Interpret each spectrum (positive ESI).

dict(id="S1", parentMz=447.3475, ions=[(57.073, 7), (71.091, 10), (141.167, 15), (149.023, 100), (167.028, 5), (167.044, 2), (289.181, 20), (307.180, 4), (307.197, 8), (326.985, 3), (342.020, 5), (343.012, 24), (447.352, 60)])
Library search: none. Tentative formulas, best first: C28H47O4+ (35% of fragment height). It comes off at 5.5 min.

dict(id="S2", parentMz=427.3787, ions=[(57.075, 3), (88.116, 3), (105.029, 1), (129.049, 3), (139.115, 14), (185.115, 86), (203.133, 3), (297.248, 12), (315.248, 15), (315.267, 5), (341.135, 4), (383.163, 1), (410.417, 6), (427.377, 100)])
Likely formula C26H50O4 ([M+H]+, ion C26H51O4+). Class: Fatty Acyls. This scan alone may not settle the call. (p = 0.93). It comes off at 5.6 min.
Peak assignments: 185.115 C10H17O3+; 427.377 C26H51O4+ precursor
Structure candidates for C26H50O4 [M+H]+, most likely first: Dioctyl sebacate, CCCCCCCCOC(=O)CCCCCCCCC(=O)OCCCCCCCC 30%; bis (2ethylhexyl) sebacate, CCCCC(CC)COC(=O)CCCCCCCCC(=O)OCC(CC)CCCC 7%; 10-O-(2-ethylhexyl) 1-O-octyl decanedioate, CCCCCCCCOC(=O)CCCCCCCCC(=O)OCC(CC)CCCC 5%; bis(6-methylheptyl) decanedioate, CC(C)CCCCCOC(=O)CCCCCCCCC(=O)OCCCCCC(C)C 3%; something else 55%

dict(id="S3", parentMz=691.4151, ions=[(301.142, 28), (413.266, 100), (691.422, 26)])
Ion formula probably C40H60NaO8+. This scan alone may not settle the call. (p = 0.69). It comes off at 5.9 min.

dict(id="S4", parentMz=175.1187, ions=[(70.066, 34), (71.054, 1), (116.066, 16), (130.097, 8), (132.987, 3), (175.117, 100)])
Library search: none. No formula scored well. Mass differences fit CH3NO to 130.097. By mass alone: 70.066 C4H8N+. Commonly read as 70.066 (proline immonium), though other structures fit. It comes off at 6.9 min.

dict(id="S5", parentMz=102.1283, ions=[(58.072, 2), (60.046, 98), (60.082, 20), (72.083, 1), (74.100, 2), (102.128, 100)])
Ion formula probably C6H16N+. It comes off at 4.9 min.

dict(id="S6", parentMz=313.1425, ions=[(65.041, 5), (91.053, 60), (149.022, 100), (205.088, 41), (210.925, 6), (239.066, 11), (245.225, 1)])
[M+H]+ of C19H20O4; probably Benzyl butyl phthalate, CCCCOC(=O)c1ccccc1C(=O)OCc1ccccc1 or a near isomer. Class: Benzene and substituted derivatives. (p = 0.81). It comes off at 6.9 min.
Peak assignments: 91.053 C7H7+; 149.022 C8H5O3+
Structure candidates for C19H20O4 [M+H]+, most likely first: Benzyl butyl phthalate, CCCCOC(=O)c1ccccc1C(=O)OCc1ccccc1 45%; something else 55%

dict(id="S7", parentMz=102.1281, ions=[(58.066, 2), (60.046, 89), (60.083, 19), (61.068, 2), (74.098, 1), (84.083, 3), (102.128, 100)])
Ion formula probably C6H16N+. It comes off at 6.0 min.

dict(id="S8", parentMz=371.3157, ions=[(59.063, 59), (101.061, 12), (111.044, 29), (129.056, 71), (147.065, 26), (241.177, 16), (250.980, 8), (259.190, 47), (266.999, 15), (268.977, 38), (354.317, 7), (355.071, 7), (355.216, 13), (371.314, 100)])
Ion formula C22H43O4+; adduct and structure open. This scan alone may not settle the call. It comes off at 5.0 min.

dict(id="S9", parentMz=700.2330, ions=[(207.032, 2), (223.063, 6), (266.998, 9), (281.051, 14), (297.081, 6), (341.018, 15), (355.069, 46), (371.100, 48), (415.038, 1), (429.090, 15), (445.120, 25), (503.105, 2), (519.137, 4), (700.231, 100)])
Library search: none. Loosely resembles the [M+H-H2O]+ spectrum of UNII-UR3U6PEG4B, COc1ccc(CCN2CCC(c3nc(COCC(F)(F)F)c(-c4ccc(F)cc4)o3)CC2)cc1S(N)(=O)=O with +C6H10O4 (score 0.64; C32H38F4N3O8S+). No formula scored well. It comes off at 6.8 min.

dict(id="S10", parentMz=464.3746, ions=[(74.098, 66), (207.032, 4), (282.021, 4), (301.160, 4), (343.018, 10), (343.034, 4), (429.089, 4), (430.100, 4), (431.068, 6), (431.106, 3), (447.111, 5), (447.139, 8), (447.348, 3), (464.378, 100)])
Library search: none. Tentative formulas, best first: C28H50NO4+ (32% of fragment height). By mass alone: 74.098 C4H12N+. It comes off at 11.3 min.

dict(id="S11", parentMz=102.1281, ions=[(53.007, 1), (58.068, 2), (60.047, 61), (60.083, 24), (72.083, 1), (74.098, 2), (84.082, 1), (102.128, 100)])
Ion formula probably C6H16N+. It comes off at 9.8 min.

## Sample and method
Run details: run type: standard; method: QTOF positive mode; material: lipid standards
Title: Metabolomics Workbench ST000722 - GNPS - Metabolomics of Diapause in Aedes albopictus
Tags: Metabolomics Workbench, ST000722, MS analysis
